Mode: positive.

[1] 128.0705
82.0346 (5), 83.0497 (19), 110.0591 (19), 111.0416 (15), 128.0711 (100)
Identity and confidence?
Likely formula C6H9NO2 ([M+H]+, ion C6H10NO2+). Estimated probability 0.90. Retention time: 50 s.
Ranked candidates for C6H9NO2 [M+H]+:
  azepane-2,7-dione, O=C1CCCCC(=O)N1: 0.11
  6-oxohex-2-enamide, NC(=O)C=CCCC=O: 0.07
  2-(2-oxoethyl)but-2-enamide, CC=C(CC=O)C(N)=O: 0.06
  none of these: 0.76
Assigned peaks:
  128.0711 C6H10NO2+ (precursor)
  110.0591 C6H8NO+ (loss of H2O)
  83.0497 C5H7O+ (loss of CH3NO)

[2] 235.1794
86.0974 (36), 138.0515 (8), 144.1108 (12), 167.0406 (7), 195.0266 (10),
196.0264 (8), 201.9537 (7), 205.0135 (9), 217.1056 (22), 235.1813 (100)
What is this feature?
Tentative composition C14H23N2O+. Retention time: 52 s.

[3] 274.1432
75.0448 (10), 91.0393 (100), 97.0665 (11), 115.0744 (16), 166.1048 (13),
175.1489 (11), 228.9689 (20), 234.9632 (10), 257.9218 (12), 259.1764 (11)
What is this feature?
Tentative formulas, best first: C16H20NO3+ (37% of fragment height). The first would be C16H19NO3 as [M+H]+. Under C16H20NO3+: assigned ions: 175.1489 C13H19+, 115.0744 C6H11O2+, 91.0393 C3H7O3+, 75.0448 C3H7O2+. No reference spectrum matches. Retention time: 73 s.

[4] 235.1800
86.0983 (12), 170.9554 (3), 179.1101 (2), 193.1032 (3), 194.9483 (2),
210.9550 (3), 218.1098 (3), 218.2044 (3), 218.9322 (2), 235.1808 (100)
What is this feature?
Tentative composition C14H23N2O+. Retention time: 153 s.

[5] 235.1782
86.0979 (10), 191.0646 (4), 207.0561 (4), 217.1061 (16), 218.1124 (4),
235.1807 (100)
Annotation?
Tentative composition C14H23N2O+. A better scan would help confirm this. Retention time: 195 s.

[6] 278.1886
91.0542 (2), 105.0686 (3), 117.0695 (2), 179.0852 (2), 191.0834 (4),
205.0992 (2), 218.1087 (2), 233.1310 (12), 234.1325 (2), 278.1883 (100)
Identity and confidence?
Composition C20H24N+; not identified further. A better scan would help confirm this. Estimated probability 0.91. Retention time: 244 s.
Assigned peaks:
  278.1883 C20H24N+ (precursor)
  233.1310 C18H17+ (loss of C2H7N)
  218.1087 C17H14+•
  179.0852 C14H11+ (loss of C6H13N)
  117.0695 C9H9+
  105.0686 C8H9+
  91.0542 C7H7+

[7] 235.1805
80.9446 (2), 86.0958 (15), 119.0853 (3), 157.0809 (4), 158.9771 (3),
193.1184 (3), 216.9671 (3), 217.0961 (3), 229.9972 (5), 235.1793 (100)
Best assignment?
Likely formula C14H22N2O ([M+H]+, ion C14H23N2O+). Retention time: 255 s.

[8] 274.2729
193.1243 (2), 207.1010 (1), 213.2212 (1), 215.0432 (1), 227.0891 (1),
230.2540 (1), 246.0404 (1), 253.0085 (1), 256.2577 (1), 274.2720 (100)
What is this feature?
Composition C16H36NO2+; not identified further. A better scan would help confirm this. Retention time: 285 s.

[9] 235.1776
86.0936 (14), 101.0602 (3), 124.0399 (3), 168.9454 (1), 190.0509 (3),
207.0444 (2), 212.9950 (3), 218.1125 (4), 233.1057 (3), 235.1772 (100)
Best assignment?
No confident formula. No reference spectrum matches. Retention time: 288 s.

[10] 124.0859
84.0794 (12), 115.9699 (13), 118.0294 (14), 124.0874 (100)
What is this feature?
Composition C6H10N3+; not identified further. A better scan would help confirm this. Retention time: 323 s.

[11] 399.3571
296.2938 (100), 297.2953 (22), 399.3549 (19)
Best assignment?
Likely pendecamaine, CCCCCCCCCCCCCCCC(=O)NCCC[N+](C)(C)CC(=O)[O-] or a close isomer (C23H46N2O3, [M+H]+). Likely class: Carboxylic acids and derivatives. Estimated probability 0.80. Retention time: 352 s.
Ranked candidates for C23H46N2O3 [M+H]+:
  pendecamaine, CCCCCCCCCCCCCCCC(=O)NCCC[N+](C)(C)CC(=O)[O-]: 0.80
  none of these: 0.20
Assigned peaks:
  399.3549 C23H47N2O3+ (precursor)
  296.2938 C19H38NO+

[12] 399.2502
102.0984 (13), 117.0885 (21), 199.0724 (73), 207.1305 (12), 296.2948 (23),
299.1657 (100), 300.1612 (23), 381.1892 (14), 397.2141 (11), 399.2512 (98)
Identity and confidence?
Composition C18H40O7P+; not identified further. Retention time: 366 s.

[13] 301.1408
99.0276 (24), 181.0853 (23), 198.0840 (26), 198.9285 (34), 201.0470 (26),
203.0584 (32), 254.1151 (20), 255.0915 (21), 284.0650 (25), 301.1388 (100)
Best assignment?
Tentative composition C16H22NaO4+. A better scan would help confirm this. Some main peaks are unassigned, so the spectrum may be mixed. Retention time: 374 s.

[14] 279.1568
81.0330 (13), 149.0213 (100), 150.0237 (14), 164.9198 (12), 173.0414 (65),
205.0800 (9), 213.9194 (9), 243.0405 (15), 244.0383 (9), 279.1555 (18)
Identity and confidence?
Composition C16H23O4+; not identified further. A better scan would help confirm this. Some main peaks are unassigned, so the spectrum may be mixed. Retention time: 375 s.

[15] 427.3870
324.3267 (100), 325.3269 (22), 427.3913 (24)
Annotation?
Tentatively carboxymethyl-dimethyl-[3-(octadecanoylamino)propyl]azanium, CCCCCCCCCCCCCCCCCC(=O)NCCC[N+](C)(C)CC(=O)[O-] or a related isomer (C25H50N2O3, [M+H]+). Estimated probability 0.69. Retention time: 385 s.
Ranked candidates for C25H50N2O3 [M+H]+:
  carboxymethyl-dimethyl-[3-(octadecanoylamino)propyl]azanium, CCCCCCCCCCCCCCCCCC(=O)NCCC[N+](C)(C)CC(=O)[O-]: 0.69
  CC(C)CCCCCCCCCCCCCCC(=O)NCCC[N+](C)(C)CC(=O)[O-]: 0.06
  none of these: 0.25
Assigned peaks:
  427.3913 C25H51N2O3+ (precursor)
  324.3267 C21H42NO+

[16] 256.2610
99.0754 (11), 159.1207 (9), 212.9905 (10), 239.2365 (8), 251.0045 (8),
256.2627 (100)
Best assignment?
Tentative composition C16H34NO+. A better scan would help confirm this. Retention time: 423 s.

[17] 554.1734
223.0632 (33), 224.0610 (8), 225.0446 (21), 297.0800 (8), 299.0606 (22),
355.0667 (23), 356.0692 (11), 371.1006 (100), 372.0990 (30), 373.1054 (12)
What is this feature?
Reads as siloxane background ion. Estimated probability 0.95. Retention time: 452 s.

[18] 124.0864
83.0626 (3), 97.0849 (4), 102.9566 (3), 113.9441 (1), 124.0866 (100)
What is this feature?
Tentative composition C6H10N3+. Retention time: 469 s.

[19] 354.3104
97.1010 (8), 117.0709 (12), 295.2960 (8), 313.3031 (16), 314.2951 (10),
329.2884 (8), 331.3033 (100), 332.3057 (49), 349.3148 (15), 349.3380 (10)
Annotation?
By mass alone: 117.0709 C9H9+, 97.1010 C7H13+. No confident formula. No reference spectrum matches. Retention time: 472 s.

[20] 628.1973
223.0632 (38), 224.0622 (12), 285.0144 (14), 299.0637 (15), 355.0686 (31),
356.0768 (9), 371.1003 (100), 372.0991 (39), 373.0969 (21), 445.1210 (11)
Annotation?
Reads as siloxane background ion. Estimated probability 0.95. Retention time: 482 s.

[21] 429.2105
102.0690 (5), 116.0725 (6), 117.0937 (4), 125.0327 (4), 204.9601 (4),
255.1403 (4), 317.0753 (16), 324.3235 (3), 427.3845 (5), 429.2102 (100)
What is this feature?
Tentative composition C20H38NaO4S2+. This ion alone may not settle the call. Retention time: 483 s.

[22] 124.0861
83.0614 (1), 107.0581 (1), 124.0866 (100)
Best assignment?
Tentative composition C6H10N3+. A better scan would help confirm this. Retention time: 490 s.

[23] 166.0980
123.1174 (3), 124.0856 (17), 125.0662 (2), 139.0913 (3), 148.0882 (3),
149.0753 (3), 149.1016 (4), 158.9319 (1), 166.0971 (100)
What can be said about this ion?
Tentative composition C8H12N3O+. Estimated probability 0.50. Retention time: 511 s.
Ranked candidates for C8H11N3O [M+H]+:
  N-(2,4-diaminophenyl)acetamide, CC(=O)Nc1ccc(N)cc1N: 0.09
  CC(=O)Nc1cc(C)cc(N)n1 (in silico): 0.05
  none of these: 0.86
Assigned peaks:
  166.0971 C8H12N3O+ (precursor)
  124.0856 C6H10N3+ (loss of C2H2O)

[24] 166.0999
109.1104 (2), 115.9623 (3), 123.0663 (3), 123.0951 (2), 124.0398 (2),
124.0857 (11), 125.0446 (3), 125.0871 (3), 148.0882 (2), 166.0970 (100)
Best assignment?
Neutral losses: H2O to 148.0882, HNCO to 123.0951. No confident formula. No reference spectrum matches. Retention time: 528 s.

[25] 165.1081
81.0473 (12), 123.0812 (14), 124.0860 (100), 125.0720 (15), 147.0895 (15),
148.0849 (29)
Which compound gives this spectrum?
No confident formula. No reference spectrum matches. Retention time: 538 s.

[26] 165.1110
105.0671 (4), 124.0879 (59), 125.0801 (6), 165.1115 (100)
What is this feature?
Tentative composition C6H14N4Na+. A better scan would help confirm this. Estimated probability 0.72. Retention time: 561 s.
Assigned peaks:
  165.1115 C6H14N4Na+ (precursor)
  124.0879 C6H10N3+ (loss of H4NNa)

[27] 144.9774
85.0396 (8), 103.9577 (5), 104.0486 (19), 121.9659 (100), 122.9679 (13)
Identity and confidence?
Reads as inorganic or metal-containing ion. Estimated probability 0.80. Retention time: 571 s.

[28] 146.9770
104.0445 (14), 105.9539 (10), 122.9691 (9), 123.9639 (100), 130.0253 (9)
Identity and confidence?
Reads as inorganic or metal-containing ion. A better scan would help confirm this. Estimated probability 0.60. Retention time: 574 s.

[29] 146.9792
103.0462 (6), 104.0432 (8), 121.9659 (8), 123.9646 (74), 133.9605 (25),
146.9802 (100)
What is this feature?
Reads as inorganic or metal-containing ion. Estimated probability 0.80. Retention time: 585 s.

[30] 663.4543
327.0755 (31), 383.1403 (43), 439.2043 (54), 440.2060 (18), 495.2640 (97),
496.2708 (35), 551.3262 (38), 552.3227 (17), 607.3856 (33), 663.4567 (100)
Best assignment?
Likely Tris(2,4-di-tert-butylphenyl)phosphate, CC(C)(C)c1ccc(OP(=O)(Oc2ccc(C(C)(C)C)cc2C(C)(C)C)Oc2ccc(C(C)(C)C)cc2C(C)(C)C)c(C(C)(C)C)c1 (C42H63O4P, [M+H]+). Likely class: Organic phosphoric acids and derivatives. Estimated probability 0.81. Retention time: 590 s.
Ranked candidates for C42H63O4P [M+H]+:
  Tris(2,4-di-tert-butylphenyl)phosphate, CC(C)(C)c1ccc(OP(=O)(Oc2ccc(C(C)(C)C)cc2C(C)(C)C)Oc2ccc(C(C)(C)C)cc2C(C)(C)C)c(C(C)(C)C)c1: 0.81
  none of these: 0.19
Assigned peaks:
  663.4567 C42H64O4P+ (precursor)
  551.3262 C34H48O4P+
  496.2708 C30H41O4P+•
  495.2640 C30H40O4P+
  439.2043 C26H32O4P+
  383.1403 C22H24O4P+
  327.0755 C18H16O4P+

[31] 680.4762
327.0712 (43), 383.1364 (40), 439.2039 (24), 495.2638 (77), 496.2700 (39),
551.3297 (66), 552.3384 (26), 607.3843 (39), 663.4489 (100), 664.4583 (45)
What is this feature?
Likely Tris(2,4-di-tert-butylphenyl)phosphate, CC(C)(C)c1ccc(OP(=O)(Oc2ccc(C(C)(C)C)cc2C(C)(C)C)Oc2ccc(C(C)(C)C)cc2C(C)(C)C)c(C(C)(C)C)c1 (C42H63O4P, [M+NH4]+). Likely class: Organic phosphoric acids and derivatives. Estimated probability 0.81. Retention time: 593 s.
Ranked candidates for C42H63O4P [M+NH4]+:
  Tris(2,4-di-tert-butylphenyl)phosphate, CC(C)(C)c1ccc(OP(=O)(Oc2ccc(C(C)(C)C)cc2C(C)(C)C)Oc2ccc(C(C)(C)C)cc2C(C)(C)C)c(C(C)(C)C)c1: 0.81
  none of these: 0.19
Assigned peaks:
  664.4583 C42H65O4P+•
  663.4489 C42H64O4P+ (loss of NH3)
  552.3384 C34H49O4P+•
  551.3297 C34H48O4P+
  496.2700 C30H41O4P+•
  495.2638 C30H40O4P+
  439.2039 C26H32O4P+

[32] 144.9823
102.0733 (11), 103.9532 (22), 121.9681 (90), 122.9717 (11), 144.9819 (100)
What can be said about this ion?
Tentative composition C5H2N2NaS+. A better scan would help confirm this. Some main peaks are unassigned, so the spectrum may be mixed. Retention time: 593 s.

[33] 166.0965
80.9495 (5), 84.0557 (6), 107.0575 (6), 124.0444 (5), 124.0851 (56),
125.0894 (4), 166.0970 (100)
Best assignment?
Tentative composition C8H12N3O+. A better scan would help confirm this. Retention time: 594 s.

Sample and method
Instrument: maXis
Run details: run type: blank
Study: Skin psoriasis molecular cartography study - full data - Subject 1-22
Keywords: Skin, Psoriasis
